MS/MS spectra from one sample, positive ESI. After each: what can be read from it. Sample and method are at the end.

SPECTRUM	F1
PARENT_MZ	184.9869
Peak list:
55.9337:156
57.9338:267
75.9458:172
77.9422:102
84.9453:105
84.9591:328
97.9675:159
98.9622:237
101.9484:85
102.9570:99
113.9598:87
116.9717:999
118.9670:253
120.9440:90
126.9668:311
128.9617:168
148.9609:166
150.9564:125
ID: Likely inorganic or metal-containing ion. Retention 12.2 min.

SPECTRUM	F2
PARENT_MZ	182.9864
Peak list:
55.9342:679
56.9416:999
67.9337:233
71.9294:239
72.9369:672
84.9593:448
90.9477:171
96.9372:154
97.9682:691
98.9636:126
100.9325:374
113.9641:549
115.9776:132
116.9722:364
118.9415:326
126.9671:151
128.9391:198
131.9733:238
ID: Likely inorganic or metal-containing ion. Retention 12.3 min.

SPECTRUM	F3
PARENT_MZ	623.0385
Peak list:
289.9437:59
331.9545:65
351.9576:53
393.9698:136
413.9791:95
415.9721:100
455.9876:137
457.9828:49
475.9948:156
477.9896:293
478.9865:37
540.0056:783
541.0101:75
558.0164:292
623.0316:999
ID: Likely inorganic or metal-containing ion. A better scan would help confirm this. Retention 12.4 min.

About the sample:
Sample origin: Homo sapiens
Instrument: maXis
Preparation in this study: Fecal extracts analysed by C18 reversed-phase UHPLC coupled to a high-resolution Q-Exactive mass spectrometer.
Clinical group: ulcerative colitis
Material: feces
Study: IBD Severity Part 2 Human Samples
MassIVE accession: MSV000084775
